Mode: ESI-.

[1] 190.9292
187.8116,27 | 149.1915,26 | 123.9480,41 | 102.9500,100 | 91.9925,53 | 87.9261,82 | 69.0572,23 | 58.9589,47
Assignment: Reads as inorganic or metal-containing ion. Elutes at 1103 s. Collision energy 53.

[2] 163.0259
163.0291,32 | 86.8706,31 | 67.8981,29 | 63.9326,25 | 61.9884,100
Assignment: Reads as inorganic or metal-containing ion. The spectrum may be mixed. Elutes at 1101 s. Collision energy 53.

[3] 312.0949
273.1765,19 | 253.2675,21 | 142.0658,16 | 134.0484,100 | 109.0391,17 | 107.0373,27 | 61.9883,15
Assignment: Ion formula probably C11H14N5O6-. Elutes at 1104 s. Collision energy 53.
Annotated peaks: 107.0373: C4H3N4-; 134.0484: C7H6N2O-•

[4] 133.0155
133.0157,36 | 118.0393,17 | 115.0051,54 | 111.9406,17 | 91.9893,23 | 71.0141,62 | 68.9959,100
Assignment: Ion formula probably C5HN4O-. This scan alone may not settle the call. The spectrum may be mixed. Elutes at 1097 s. Collision energy 53.

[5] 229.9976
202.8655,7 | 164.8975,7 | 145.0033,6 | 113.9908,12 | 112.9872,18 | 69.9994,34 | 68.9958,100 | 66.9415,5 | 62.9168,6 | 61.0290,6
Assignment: Ion formula probably C4H3F6O4-. The selected precursor is its M+1 isotope peak. Elutes at 1100 s. Collision energy 53.

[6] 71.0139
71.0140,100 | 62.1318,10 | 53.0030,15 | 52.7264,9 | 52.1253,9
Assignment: The ion is C3H3O2-. This scan alone may not settle the call. Elutes at 1110 s. Collision energy 53.

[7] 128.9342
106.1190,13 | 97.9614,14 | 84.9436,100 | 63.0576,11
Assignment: Reads as inorganic or metal-containing ion. Elutes at 1110 s. Collision energy 53.

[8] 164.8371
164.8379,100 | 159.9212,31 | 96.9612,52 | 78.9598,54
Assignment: Reads as inorganic or metal-containing ion. This scan alone may not settle the call. Elutes at 1097 s. Collision energy 53.

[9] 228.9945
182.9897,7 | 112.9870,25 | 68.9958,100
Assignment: Ion formula probably C4H3F6O4-. Elutes at 1100 s. Collision energy 53.
Annotated peaks: 68.9958: CF3- (C3H3F3O4 lost); 182.9897: C3HF6O2- (CH2O2 lost)

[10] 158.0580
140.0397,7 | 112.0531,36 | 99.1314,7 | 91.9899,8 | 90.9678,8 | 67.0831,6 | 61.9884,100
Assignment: Ion formula probably C3H13NO4P-. Elutes at 1110 s. Collision energy 53.

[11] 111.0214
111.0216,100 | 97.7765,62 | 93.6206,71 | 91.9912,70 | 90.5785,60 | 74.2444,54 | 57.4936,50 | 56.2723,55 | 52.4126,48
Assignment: Reads as inorganic or metal-containing ion. This scan alone may not settle the call. Elutes at 1101 s. Collision energy 53.

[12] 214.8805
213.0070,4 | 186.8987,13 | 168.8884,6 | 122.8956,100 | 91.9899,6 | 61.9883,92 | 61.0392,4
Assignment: Reads as inorganic or metal-containing ion. Elutes at 1113 s. Collision energy 53.

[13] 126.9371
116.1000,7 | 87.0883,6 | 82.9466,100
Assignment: Reads as inorganic or metal-containing ion. This scan alone may not settle the call. Elutes at 1110 s. Collision energy 53.

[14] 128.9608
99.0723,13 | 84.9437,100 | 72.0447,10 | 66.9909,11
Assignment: Reads as inorganic or metal-containing ion. This scan alone may not settle the call. The spectrum may be mixed. Elutes at 1114 s. Collision energy 53.

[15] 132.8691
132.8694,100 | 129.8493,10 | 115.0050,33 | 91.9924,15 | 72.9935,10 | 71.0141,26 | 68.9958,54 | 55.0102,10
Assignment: No formula scored well. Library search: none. The spectrum may be mixed. Elutes at 1107 s. Collision energy 53.

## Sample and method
Species: Mus musculus
MS platform: Thermo Q Exactive Orbitrap
Material: duodenum intestinal content
Time: 4 h after injection
Treatment: vehicle (saline)
Sample metadata: sample source: Intestinal content; chromatography: HILIC; Merck SeQuant ZIC-HILIC (150 x 2.1 mm, 5 µm)
Study: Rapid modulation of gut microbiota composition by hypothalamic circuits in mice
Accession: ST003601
